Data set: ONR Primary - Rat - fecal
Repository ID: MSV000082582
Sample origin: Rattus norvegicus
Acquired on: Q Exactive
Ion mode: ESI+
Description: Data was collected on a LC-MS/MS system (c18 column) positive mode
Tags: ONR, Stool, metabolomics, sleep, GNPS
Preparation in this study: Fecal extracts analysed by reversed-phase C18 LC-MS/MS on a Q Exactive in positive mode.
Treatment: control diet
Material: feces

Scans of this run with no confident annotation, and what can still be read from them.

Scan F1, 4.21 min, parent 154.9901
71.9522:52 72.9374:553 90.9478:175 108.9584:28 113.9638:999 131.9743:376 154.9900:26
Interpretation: Reads as inorganic or metal-containing ion.

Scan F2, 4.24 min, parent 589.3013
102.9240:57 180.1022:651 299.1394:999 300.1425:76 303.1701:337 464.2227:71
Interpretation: [M+H]+ of C33H40N4O6; a weak lead is C=CC1=C(C)C(Cc2[nH]c(Cc3[nH]c(C=C4NC(=O)C(C)=C4CC)c(C)c3CCC(=O)O)c(CCC(=O)O)c2C)NC1=O or something close to it. Likely class: Tetrapyrroles and derivatives.
Peak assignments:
  464.2227 C31H30NO3+
  303.1701 C17H23N2O3+
  299.1394 C17H19N2O3+
  180.1022 C10H14NO2+

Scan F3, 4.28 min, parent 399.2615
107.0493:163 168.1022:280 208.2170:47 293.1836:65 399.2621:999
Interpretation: Ion C22H36N2NaO3+, likely [M+Na]+ of C22H36N2O3; structure open. Another ion of the same compound would help confirm this.
Peak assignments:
  399.2621 C22H36N2NaO3+ precursor
  293.1836 C14H26N2NaO3+
  168.1022 C9H14NO2+
  107.0493 C7H7O+

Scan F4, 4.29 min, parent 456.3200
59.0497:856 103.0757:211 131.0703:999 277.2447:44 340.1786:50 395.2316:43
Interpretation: Small ions: 131.0703 C6H11O3+, 103.0757 C5H11O2+, 59.0497 C3H7O+. No confident formula. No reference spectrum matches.

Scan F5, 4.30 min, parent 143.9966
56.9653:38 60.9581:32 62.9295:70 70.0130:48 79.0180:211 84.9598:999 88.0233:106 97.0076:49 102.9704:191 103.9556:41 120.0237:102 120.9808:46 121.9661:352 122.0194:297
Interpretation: Reads as inorganic or metal-containing ion. This scan alone may not settle the call.

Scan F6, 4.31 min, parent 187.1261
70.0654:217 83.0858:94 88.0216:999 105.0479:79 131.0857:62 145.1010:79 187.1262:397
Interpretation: [M+H]+ of C9H18N2S; a weak lead is 3-cyclohexyl-1,1-dimethylthiourea, CN(C)C(=S)NC1CCCCC1 or something close to it.
Peak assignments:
  187.1262 C9H19N2S+ precursor
  105.0479 C3H9N2S+ (C6H10 lost)
  88.0216 C3H6NS+ (C6H13N lost)
  83.0858 C6H11+
  70.0654 C4H8N+
Structure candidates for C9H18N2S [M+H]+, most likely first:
  3-cyclohexyl-1,1-dimethylthiourea, CN(C)C(=S)NC1CCCCC1 43%
  not listed 57%

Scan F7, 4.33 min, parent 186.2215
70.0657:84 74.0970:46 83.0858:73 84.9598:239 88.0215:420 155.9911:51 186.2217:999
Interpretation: Composition C12H28N+; not identified further.

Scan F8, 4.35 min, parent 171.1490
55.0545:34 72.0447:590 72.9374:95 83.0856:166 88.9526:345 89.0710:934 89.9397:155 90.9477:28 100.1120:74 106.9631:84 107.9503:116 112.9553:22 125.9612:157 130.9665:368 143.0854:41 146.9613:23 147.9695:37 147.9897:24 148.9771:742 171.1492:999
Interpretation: [M+H]+ of C9H18N2O; best candidate, uncertain: 3-Cyclohexyl-1,1-dimethylurea, CN(C)C(=O)NC1CCCCC1.

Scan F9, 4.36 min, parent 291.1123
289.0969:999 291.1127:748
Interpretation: Tentative composition C18H15N2O2+. This scan alone may not settle the call.

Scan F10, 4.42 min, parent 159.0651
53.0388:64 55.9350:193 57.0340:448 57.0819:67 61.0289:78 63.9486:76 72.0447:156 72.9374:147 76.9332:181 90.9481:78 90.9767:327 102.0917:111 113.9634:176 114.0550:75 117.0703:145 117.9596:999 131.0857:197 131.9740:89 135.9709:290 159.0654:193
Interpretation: Tentative composition C7H11O4+. This scan alone may not settle the call.

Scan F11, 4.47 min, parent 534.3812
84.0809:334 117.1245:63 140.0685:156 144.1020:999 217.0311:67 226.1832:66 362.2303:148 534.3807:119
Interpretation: Small ions: 144.1020 C7H14NO2+, 84.0809 C5H10N+. No confident formula. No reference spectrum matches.

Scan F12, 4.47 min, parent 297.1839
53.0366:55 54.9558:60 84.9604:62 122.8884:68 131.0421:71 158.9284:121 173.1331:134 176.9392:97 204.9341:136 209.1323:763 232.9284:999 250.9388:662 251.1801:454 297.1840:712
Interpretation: Composition C20H25O2+; not identified further. This scan alone may not settle the call.

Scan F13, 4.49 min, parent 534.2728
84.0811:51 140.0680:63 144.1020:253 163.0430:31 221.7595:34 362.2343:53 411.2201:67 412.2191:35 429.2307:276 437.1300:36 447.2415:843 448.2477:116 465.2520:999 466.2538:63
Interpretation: Small ions: 144.1020 C7H14NO2+, 84.0811 C5H10N+. No confident formula. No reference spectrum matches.

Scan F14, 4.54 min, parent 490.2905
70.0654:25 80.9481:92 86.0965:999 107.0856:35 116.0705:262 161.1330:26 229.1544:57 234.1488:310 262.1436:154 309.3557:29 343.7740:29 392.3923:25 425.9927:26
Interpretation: Tentative composition C26H40N3O6+. Likely class: Carboxylic acids and derivatives.
Peak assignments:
  262.1436 C15H20NO3+
  234.1488 C14H20NO2+
  229.1544 C11H21N2O3+
  116.0705 C5H10NO2+
  86.0965 C5H12N+

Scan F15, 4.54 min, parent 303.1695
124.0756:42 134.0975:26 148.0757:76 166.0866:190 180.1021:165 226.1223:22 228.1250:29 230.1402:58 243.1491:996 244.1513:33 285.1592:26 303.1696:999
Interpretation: [M+H]+ of C17H22N2O3; a weak lead is CCC1=C(C)C(=O)NC1=Cc1[nH]c(C)c(CCC(=O)O)c1C or something close to it. Likely class: Tetrapyrroles and derivatives.
Peak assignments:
  303.1696 C17H23N2O3+ precursor
  243.1491 C15H19N2O+ (C2H4O2 lost)
  180.1021 C10H14NO2+
  166.0866 C9H12NO2+
  148.0757 C9H10NO+
  124.0756 C7H10NO+
Structure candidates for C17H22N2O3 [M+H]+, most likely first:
  CCC1=C(C)C(=O)NC1=Cc1[nH]c(C)c(CCC(=O)O)c1C 29%
  CCC1=C(CC)C(=Cc2[nH]cc(CCC(=O)O)c2C)NC1=O 5%
  CCC1=C(C)C(=O)NC1=Cc1cc(C)c(CCCC(=O)O)[nH]1 4%
  not listed 62%

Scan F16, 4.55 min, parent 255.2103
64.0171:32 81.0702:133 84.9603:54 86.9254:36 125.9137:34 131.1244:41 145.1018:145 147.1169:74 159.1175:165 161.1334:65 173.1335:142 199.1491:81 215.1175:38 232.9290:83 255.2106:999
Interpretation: [M+H-2H2O]+ of C19H30O2; a weak lead is androst-5-en-3beta,17beta-diol, CC12CCC(O)CC1=CCC1C2CCC2(C)C(O)CCC12 or something close to it. Likely class: Steroids and steroid derivatives.
Peak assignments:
  255.2106 C19H27+ precursor
  199.1491 C15H19+ (C4H8 lost)
  173.1335 C13H17+ (C6H10 lost)
  161.1334 C12H17+ (C7H10 lost)
  159.1175 C12H15+ (C7H12 lost)
  147.1169 C11H15+
  145.1018 C11H13+
  81.0702 C6H9+
Structure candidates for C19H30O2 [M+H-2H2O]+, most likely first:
  androst-5-en-3beta,17beta-diol, CC12CCC(O)CC1=CCC1C2CCC2(C)C(O)CCC12 39%
  CC12C=CCC1C1C(O)CC3CC(O)CCC3(C)C1CC2 13%
  Cetadiol, CC12CCC3C(CC=C4CC(O)CCC43C)C1CC(O)C2 5%
  not listed 43%
